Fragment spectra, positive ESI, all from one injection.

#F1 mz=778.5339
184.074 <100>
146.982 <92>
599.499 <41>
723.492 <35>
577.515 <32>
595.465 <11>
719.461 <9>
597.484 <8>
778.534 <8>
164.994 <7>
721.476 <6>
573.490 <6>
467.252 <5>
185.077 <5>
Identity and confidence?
Ion formula probably C42H78NNaO8P+. Class: Glycerophospholipids. Observed at 6.1 min.
Annotated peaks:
m/z 778.534 precursor
m/z 721.476 C39H71NaO8P+
m/z 719.461 C39H69NaO8P+
m/z 467.252 C23H41NaO6P+
m/z 146.982 C2H5NaO4P+

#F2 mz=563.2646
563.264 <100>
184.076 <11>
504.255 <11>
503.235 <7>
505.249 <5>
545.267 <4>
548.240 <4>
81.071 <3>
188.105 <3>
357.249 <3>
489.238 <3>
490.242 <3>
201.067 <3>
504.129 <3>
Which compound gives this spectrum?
By mass alone: 81.071 C6H9+. No formula scored well. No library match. Observed at 5.3 min.

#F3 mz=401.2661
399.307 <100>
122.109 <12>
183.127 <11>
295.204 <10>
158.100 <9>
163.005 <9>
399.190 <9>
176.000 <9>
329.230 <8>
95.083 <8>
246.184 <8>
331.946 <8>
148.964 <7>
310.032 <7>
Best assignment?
Ion formula probably C23H38NaO4+. Another ion of the same compound would help confirm this. Much of the strong signal is not assigned to this ion. Observed at 5.0 min.

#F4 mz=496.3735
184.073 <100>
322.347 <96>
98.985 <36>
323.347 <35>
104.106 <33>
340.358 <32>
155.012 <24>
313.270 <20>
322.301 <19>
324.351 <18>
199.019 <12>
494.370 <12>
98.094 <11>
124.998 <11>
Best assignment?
Ion C25H55NO6P+, likely [M+H]+ of C25H54NO6P; structure open. Class: Glycerophospholipids. Observed at 5.2 min.
Annotated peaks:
m/z 340.358 C22H46NO+
m/z 322.347 C22H44N+
m/z 184.073 C5H15NO4P+
m/z 104.106 C5H14NO+
m/z 98.985 H4O4P+

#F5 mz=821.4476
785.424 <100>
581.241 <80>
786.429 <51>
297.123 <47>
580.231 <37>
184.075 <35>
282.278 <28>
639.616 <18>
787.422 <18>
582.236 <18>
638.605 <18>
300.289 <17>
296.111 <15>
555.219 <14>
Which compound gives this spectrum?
Precursor loses 2 H2O to 785.424. No formula scored well. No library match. Observed at 5.0 min.

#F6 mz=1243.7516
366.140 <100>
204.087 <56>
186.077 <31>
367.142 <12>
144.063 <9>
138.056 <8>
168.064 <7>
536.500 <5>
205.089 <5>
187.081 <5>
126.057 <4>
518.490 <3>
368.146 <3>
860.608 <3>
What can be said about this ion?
Tentatively iGb4Cer t18:0/16:1, CCCCCCC=CCCCCCCCC(=O)NC(COC1OC(CO)C(OC2OC(CO)C(O)C(OC3OC(CO)C(O)C(OC4OC(CO)C(O)C(O)C4NC(C)=O)C3O)C2O)C(O)C1O)C(O)C(O)CCCCCCCCCCCCCC or a related isomer (C60H110N2O24, [M+H]+). Class: Sphingolipids. A better scan would help confirm this. Observed at 6.4 min.
Annotated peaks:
m/z 366.140 C14H24NO10+
m/z 204.087 C8H14NO5+
m/z 186.077 C8H12NO4+
m/z 168.064 C8H10NO3+
m/z 138.056 C7H8NO2+

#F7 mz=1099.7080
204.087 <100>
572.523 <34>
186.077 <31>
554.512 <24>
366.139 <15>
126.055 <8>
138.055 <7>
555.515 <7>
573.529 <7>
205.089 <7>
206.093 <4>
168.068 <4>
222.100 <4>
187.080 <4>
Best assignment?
Ion formula probably C54H103N2O20+. Observed at 6.3 min.
Annotated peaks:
m/z 366.139 C14H24NO10+
m/z 204.087 C8H14NO5+
m/z 186.077 C8H12NO4+
m/z 138.055 C7H8NO2+
m/z 126.055 C6H8NO2+

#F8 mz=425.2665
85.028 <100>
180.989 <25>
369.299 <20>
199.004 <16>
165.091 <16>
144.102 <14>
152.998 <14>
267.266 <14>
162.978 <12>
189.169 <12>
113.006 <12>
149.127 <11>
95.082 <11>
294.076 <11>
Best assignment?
Ion formula probably C22H37N2O6+. A better scan would help confirm this. Observed at 4.8 min.
Annotated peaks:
m/z 267.266 C18H35O+
m/z 165.091 C10H13O2+
m/z 144.102 C7H14NO2+
m/z 85.028 C4H5O2+

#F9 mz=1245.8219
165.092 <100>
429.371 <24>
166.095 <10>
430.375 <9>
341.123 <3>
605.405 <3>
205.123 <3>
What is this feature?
Ion formula probably C70H117O18+. Class: Prenol lipids. Observed at 4.7 min.
Annotated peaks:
m/z 429.371 C29H49O2+
m/z 165.092 C10H13O2+

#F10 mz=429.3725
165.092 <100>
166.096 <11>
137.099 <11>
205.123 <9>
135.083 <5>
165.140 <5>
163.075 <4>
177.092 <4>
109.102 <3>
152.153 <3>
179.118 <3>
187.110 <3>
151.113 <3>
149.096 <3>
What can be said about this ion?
Composition C29H49O2+; not identified further. A better scan would help confirm this. Observed at 6.6 min.
Annotated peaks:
m/z 205.123 C13H17O2+
m/z 165.092 C10H13O2+
m/z 163.075 C10H11O2+

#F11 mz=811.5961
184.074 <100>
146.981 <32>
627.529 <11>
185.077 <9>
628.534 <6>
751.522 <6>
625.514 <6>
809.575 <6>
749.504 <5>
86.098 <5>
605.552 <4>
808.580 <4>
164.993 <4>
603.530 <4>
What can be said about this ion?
Ion formula probably C45H84N2O8P+. A better scan would help confirm this. Observed at 6.5 min.
Annotated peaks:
m/z 751.522 C43H76O8P+
m/z 184.074 C5H15NO4P+

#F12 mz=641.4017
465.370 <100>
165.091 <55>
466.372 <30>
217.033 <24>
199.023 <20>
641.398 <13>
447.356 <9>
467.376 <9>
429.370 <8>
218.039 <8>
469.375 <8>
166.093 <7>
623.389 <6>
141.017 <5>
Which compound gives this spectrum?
Ion formula probably C36H58NaO8+. Observed at 4.9 min.
Annotated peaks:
m/z 641.398 precursor
m/z 623.389 C36H56NaO7+
m/z 465.370 C30H50NaO2+
m/z 165.091 C10H13O2+
m/z 141.017 C4H6NaO4+

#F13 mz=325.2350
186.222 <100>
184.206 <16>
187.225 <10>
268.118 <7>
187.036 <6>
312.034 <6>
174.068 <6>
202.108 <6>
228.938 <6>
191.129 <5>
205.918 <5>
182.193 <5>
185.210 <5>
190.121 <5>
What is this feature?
Ion formula probably C19H33O4+. A better scan would help confirm this. Much of the strong signal is not assigned to this ion. Observed at 4.5 min.

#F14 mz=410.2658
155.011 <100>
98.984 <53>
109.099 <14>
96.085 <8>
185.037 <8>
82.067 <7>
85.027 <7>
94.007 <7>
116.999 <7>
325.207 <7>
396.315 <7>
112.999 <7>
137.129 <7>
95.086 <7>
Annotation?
Ion formula probably C19H41NO6P+. Observed at 4.5 min.
Ranked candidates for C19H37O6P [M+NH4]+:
CPA(16:0/0:0), CCCCCCCCCCCCCCCC(=O)OCC1COP(=O)(O)O1 (0.21)
something else (0.79)
Annotated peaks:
m/z 185.037 C8H10O3P+
m/z 155.011 C3H8O5P+
m/z 112.999 CH6O4P+
m/z 98.984 H4O4P+
m/z 95.086 C7H11+

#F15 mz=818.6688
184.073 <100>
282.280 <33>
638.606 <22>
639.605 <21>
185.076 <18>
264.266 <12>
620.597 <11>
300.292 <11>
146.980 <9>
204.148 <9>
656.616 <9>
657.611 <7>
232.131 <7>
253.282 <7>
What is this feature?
Precursor loses C6H12O6 to 638.606. No formula scored well. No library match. Observed at 6.3 min.

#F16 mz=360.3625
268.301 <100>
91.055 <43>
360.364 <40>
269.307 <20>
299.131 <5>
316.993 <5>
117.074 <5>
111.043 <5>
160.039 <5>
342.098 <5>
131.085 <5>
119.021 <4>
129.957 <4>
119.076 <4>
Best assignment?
Cetalkonium, CCCCCCCCCCCCCCCC[N+](C)(C)Cc1ccccc1 or a close isomer (C25H46N, [M]+). Class: Benzene and substituted derivatives. A better scan would help confirm this. Observed at 5.0 min.
Ranked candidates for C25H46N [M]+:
Cetalkonium, CCCCCCCCCCCCCCCC[N+](C)(C)Cc1ccccc1 (0.44)
something else (0.56)
Annotated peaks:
m/z 360.364 precursor
m/z 268.301 C18H38N+
m/z 131.085 C10H11+
m/z 91.055 C7H7+

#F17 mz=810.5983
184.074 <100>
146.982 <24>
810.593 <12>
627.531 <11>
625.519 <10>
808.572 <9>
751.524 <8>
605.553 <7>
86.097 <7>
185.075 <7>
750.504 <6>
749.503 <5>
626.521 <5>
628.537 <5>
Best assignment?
Likely the lipid PC 38:4 (C46H84NO8P, [M+H]+). Observed at 6.6 min.
Annotated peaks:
m/z 810.593 precursor
m/z 751.524 C43H76O8P+
m/z 605.553 C39H73O4+
m/z 184.074 C5H15NO4P+
m/z 86.097 C5H12N+

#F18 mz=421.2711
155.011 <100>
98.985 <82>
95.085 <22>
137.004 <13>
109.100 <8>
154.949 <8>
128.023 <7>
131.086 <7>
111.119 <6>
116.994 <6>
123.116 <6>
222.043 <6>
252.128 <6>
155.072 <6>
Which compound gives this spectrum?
Ion C21H42O6P+, likely [M+H]+ of C21H41O6P; structure open. Observed at 5.6 min.
Annotated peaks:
m/z 155.011 C3H8O5P+
m/z 131.086 C10H11+
m/z 123.116 C9H15+
m/z 109.100 C8H13+
m/z 98.985 H4O4P+
m/z 95.085 C7H11+

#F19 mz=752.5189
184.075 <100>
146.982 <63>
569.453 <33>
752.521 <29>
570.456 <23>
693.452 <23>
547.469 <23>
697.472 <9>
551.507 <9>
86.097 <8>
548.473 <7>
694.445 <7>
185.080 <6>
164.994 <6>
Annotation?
Ion formula probably C42H75NO8P+. Observed at 6.0 min.
Annotated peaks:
m/z 752.521 precursor
m/z 694.445 C38H65NO8P+
m/z 693.452 C39H66O8P+
m/z 547.469 C35H63O4+
m/z 164.994 C4H6O5P+
m/z 86.097 C5H12N+

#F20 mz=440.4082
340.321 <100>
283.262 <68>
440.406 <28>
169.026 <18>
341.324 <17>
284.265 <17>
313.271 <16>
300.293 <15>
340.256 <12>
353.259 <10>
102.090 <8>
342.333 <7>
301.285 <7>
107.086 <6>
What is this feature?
Ion formula probably C27H54NO3+. A better scan would help confirm this. Observed at 4.4 min.
Annotated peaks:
m/z 440.406 precursor
m/z 340.321 C21H42NO2+
m/z 283.262 C18H35O2+
m/z 107.086 C8H11+

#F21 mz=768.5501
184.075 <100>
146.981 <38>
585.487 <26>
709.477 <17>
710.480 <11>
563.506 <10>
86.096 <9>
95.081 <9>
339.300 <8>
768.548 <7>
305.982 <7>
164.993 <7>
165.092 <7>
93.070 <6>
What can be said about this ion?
Ion formula probably C43H79NO8P+. Observed at 6.3 min.
Annotated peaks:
m/z 710.480 C39H69NO8P+
m/z 709.477 C40H70O8P+
m/z 585.487 C38H65O4+
m/z 563.506 C36H67O4+
m/z 165.092 C10H13O2+
m/z 93.070 C7H9+
m/z 86.096 C5H12N+

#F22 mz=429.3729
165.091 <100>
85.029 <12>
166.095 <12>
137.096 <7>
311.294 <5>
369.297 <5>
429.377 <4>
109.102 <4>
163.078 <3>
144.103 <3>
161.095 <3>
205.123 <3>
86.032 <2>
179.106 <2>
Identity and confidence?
Ion C29H49O2+, likely [M+H]+ of C29H48O2; structure open. Class: Prenol lipids. Observed at 4.5 min.
Ranked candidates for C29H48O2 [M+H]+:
Cc1c(C)c2c(c(C)c1O)CCC(C)(C=CCC(C)CCCC(C)CCCC(C)C)O2 (0.19)
Cc1c(C)c2c(c(C)c1O)CCC(C)(CCCC(C)CCCC(C)CCC1CC1C)O2 (0.05)
C=C(C)C(CCC(C)CCCC(C)C)CCC1(C)CCc2c(C)c(O)c(C)c(C)c2O1 (0.04)
CCCCCCCCCCCCCC=CCC1(C)CCc2c(C)c(O)c(C)c(C)c2O1 (0.03)
something else (0.69)
Annotated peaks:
m/z 429.377 precursor
m/z 311.294 C20H39O2+
m/z 165.091 C10H13O2+
m/z 137.096 C9H13O+
m/z 109.102 C8H13+
m/z 85.029 C4H5O2+

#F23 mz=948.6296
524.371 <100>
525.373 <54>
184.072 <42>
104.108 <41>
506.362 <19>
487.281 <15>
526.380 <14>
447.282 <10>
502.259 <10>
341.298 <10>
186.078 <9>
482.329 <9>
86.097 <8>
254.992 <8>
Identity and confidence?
By mass alone: 104.108 C5H14NO+, 86.097 C5H12N+. Commonly read as 104.108 (choline), though other structures fit. No formula scored well. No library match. Observed at 4.4 min.

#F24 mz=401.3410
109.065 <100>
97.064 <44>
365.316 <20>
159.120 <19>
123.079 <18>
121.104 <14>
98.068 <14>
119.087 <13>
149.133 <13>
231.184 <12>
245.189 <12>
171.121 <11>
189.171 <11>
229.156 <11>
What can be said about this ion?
Composition C27H45O2+; not identified further. Observed at 5.8 min.

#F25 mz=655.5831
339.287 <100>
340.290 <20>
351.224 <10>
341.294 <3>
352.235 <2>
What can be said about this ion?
Ion formula probably C38H80NaO6+. Observed at 5.9 min.

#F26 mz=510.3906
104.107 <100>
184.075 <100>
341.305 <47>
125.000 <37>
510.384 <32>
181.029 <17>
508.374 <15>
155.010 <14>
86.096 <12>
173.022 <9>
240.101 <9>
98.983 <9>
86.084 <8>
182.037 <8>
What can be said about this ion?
Tentatively the lipid LPC O-18:0 (C26H56NO6P, [M+H]+). Observed at 4.6 min.
Annotated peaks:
m/z 341.305 C21H41O3+
m/z 173.022 C3H10O6P+
m/z 155.010 C3H8O5P+
m/z 125.000 C2H6O4P+
m/z 104.107 C5H14NO+
m/z 86.096 C5H12N+

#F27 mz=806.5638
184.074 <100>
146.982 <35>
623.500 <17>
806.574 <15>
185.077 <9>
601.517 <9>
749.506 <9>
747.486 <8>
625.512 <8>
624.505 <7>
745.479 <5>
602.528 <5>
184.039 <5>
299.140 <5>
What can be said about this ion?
Ion C46H81NO8P+, likely [M+H]+ of C46H80NO8P; structure open. Class: Glycerophospholipids. Observed at 5.1 min.
Annotated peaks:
m/z 806.574 precursor
m/z 601.517 C39H69O4+
m/z 299.140 C15H24O4P+
m/z 184.074 C5H15NO4P+
m/z 184.039 C11H6NO2+

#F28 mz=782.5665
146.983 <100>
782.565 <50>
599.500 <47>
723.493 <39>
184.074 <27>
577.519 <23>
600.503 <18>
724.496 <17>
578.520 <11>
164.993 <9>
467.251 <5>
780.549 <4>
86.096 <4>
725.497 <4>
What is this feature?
Likely the lipid PC 34:1 (C42H82NO8P, [M+Na]+). Observed at 5.6 min.
Annotated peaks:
m/z 782.565 precursor
m/z 723.493 C39H73NaO8P+
m/z 467.251 C23H41NaO6P+
m/z 164.993 C2H7NaO5P+
m/z 146.983 C2H5NaO4P+
m/z 86.096 C5H12N+

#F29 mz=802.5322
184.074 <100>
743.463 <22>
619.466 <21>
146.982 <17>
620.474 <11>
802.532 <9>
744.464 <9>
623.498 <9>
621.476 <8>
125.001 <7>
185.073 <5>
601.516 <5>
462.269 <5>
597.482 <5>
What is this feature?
Ion formula probably C46H77NO8P+. Observed at 6.1 min.
Annotated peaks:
m/z 802.532 precursor
m/z 743.463 C43H68O8P+
m/z 184.074 C5H15NO4P+
m/z 125.001 C2H6O4P+

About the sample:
Species: Mus musculus
Mass spectrometer: impact
Genotype: ApoE knockout
Material: feces
Dataset: ApoE-Knockout Mice Hypoxia Antibiotics
Tags: Fecal, Mouse, Hypoxia
MassIVE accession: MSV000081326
